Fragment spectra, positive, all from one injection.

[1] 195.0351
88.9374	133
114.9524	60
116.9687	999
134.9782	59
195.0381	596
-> Reads as inorganic or metal-containing ion. Estimated probability 0.80. It comes off at 1.0 min.

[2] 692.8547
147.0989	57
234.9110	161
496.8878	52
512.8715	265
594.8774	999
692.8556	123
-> Reads as inorganic or metal-containing ion. Estimated probability 0.65. It comes off at 0.5 min.

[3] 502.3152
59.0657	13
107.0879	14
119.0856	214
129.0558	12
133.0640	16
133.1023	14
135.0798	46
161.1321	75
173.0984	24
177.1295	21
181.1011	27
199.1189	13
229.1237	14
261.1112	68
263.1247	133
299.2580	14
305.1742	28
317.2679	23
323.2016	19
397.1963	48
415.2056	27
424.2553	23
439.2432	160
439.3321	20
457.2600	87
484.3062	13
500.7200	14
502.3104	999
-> Losses from the precursor: C2H7N to 457.2600. By mass alone: 161.1321 C12H17+, 119.0856 C9H11+. No confident formula. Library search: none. It comes off at 1.1 min.

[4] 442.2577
100.1122	22	C6H14N+
119.0861	246	C9H11+
129.0524	13
133.0636	24
135.0815	46	C9H11O+
145.0974	13
247.1385	10
263.1266	118	C15H19O4+
389.3005	11
397.1988	325	C24H29O5+ (loss of C2H7N)
425.3067	17
442.2604	999	precursor
-> Best ion formula, uncertain: C26H36NO5+. Estimated probability 0.56. It comes off at 1.0 min.

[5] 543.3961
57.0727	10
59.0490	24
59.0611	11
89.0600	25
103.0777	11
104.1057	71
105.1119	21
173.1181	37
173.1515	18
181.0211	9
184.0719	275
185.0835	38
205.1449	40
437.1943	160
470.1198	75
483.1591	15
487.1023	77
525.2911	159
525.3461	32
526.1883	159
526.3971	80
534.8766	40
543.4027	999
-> By mass alone: 173.1181 C9H17O3+, 89.0600 C4H9O2+, 59.0490 C3H7O+. No confident formula. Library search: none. It comes off at 1.1 min.

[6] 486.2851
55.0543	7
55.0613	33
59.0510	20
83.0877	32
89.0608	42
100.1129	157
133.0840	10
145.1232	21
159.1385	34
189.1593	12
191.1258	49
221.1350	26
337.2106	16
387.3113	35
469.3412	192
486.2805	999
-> By mass alone: 159.1385 C9H19O2+, 145.1232 C8H17O2+, 100.1129 C6H14N+. No confident formula. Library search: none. It comes off at 0.6 min.

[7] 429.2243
59.0628	91
83.0499	36	C5H7O+
119.0857	696	C9H11+
131.0883	60
133.0654	76	C9H9O+
133.1002	344
135.0803	61	C9H11O+
291.1638	90
313.1214	290	C22H17O2+
369.0415	25
369.1770	76
369.1904	151
369.2204	76
370.1865	76
411.3450	27
429.2270	999	precursor
-> Composition C25H33O6+; not identified further. This scan alone may not settle the call. Estimated probability 0.95. It comes off at 0.8 min.

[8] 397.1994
59.0633	89
111.0438	30
119.0857	755	C9H11+
129.0572	53
133.0649	85	C9H9O+
135.0797	98	C9H11O+
149.0230	86	C8H5O3+
150.0286	58
256.9600	60
263.1276	605	C15H19O4+
274.9672	31
295.0398	65
337.0911	35
337.1964	67
355.2094	34
380.2249	110
397.2001	999	precursor
-> Composition C24H29O5+; not identified further. Estimated probability 0.94. It comes off at 1.1 min.
Candidates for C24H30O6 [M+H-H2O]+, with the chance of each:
- Dimethyldibenzylidene sorbitol, Cc1ccc(C2OC3COC(c4ccc(C)c(C)c4)OC3C(C(O)CO)O2)cc1C 0.21
- Cc1ccc(C)c(C2OC3COC(c4cc(C)ccc4C)OC3C(C(O)CO)O2)c1 0.04
- not listed 0.75

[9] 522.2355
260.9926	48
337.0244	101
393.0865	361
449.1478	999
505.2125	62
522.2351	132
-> No confident formula. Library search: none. It comes off at 0.9 min.

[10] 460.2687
119.0860	671	C9H11+
135.0805	191	C9H11O+
281.1384	115	C15H21O5+
415.2122	924	C24H31O6+ (loss of C2H7N)
443.2050	48
460.2697	999	precursor
-> Best ion formula, uncertain: C26H38NO6+. Estimated probability 0.59. It comes off at 0.8 min.

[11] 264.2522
57.0718	85
71.0864	132	C5H11+
71.0941	35
85.1024	112
89.0607	59
102.9678	38
107.0700	220	C4H11O3+
141.1643	58	C10H21+
144.0217	43
162.0732	40
163.0313	32
247.2270	999	C14H31O3+ (loss of NH3)
247.2477	46
264.2540	127	precursor
-> Best ion formula, uncertain: C14H34NO3+. Another ion of the same compound would help confirm this. Estimated probability 0.62. It comes off at 1.2 min.

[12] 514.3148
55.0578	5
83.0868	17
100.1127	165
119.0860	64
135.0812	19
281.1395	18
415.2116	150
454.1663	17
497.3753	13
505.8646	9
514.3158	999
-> Ranked ion formulas (unconfirmed): C30H44NO6+ (71% of fragment height). Assuming C30H44NO6+: fragment formulas: 415.2116 C24H31O6+, 281.1395 C15H21O5+, 135.0812 C9H11O+, 119.0860 C9H11+, 100.1127 C6H14N+. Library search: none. It comes off at 0.8 min.

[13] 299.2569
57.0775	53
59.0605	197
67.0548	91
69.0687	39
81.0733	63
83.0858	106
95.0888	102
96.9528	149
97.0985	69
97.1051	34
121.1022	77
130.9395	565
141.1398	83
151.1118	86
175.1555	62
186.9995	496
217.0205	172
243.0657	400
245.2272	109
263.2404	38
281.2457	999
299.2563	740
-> Composition C18H35O3+; not identified further. This scan alone may not settle the call. It comes off at 1.1 min.

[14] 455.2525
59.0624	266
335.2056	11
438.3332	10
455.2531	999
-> Composition C26H35N2O5+; not identified further. Another ion of the same compound would help confirm this. It comes off at 1.0 min.

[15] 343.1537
105.0338	443	C7H5O+
163.0761	999	C10H11O2+
179.0393	63
233.0647	108
234.0616	81
240.2296	73
252.0868	37
-> [M+H]+ of C20H22O5; best candidate, uncertain: Di(propylene glycol) dibenzoate, CC(COCC(C)OC(=O)c1ccccc1)OC(=O)c1ccccc1. Estimated probability 0.67. It comes off at 1.0 min.
Candidates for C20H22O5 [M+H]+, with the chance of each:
- Di(propylene glycol) dibenzoate, CC(COCC(C)OC(=O)c1ccccc1)OC(=O)c1ccccc1 0.67
- 2-(2-benzoyloxypropoxy)propyl benzoate, CC(COC(=O)c1ccccc1)OCC(C)OC(=O)c1ccccc1 0.09
- 3-(3-benzoyloxypropoxy)propyl benzoate, O=C(OCCCOCCCOC(=O)c1ccccc1)c1ccccc1 0.08
- 2-(1-benzoyloxypropan-2-yloxy)propyl benzoate, CC(COC(=O)c1ccccc1)OC(C)COC(=O)c1ccccc1 0.08
- not listed 0.08

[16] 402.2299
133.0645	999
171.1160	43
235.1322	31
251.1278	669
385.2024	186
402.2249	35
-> Ranked ion formulas (unconfirmed): C20H36NO5S+ (83% of fragment height). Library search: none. It comes off at 1.0 min.

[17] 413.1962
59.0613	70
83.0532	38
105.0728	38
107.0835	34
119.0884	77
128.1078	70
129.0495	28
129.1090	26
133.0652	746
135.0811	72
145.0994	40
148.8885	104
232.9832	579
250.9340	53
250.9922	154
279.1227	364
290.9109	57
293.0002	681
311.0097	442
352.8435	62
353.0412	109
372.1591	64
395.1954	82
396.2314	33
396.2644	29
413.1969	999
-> By mass alone: 135.0811 C9H11O+, 128.1078 C7H14NO+. No confident formula. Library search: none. It comes off at 1.0 min.

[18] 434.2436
119.0857	394	C9H11+
120.0891	239
121.0921	64
135.0805	146	C9H11O+
136.0838	102
137.0859	37
282.1416	46
283.1444	66	C17H19N2O2+
416.2155	34
417.2182	999	C26H29N2O3+ (loss of NH3)
434.2448	142	precursor
-> Best ion formula, uncertain: C26H32N3O3+. This scan alone may not settle the call. Estimated probability 0.66. It comes off at 0.7 min.

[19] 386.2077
83.0500	68	C5H7O+
175.0161	42	C6H8O4P+
257.0574	87	C11H14O5P+
313.1205	861	C15H22O5P+ (loss of C4H11N)
369.1837	999	C19H30O5P+ (loss of NH3)
386.2096	125	precursor
-> Best ion formula, uncertain: C19H33NO5P+. Estimated probability 0.57. It comes off at 0.9 min.

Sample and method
Source: Homo sapiens
Method: positive mode
Clinical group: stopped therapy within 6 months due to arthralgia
Material: serum
Time: 3 months
Treatment: aromatase inhibitor therapy
Dataset: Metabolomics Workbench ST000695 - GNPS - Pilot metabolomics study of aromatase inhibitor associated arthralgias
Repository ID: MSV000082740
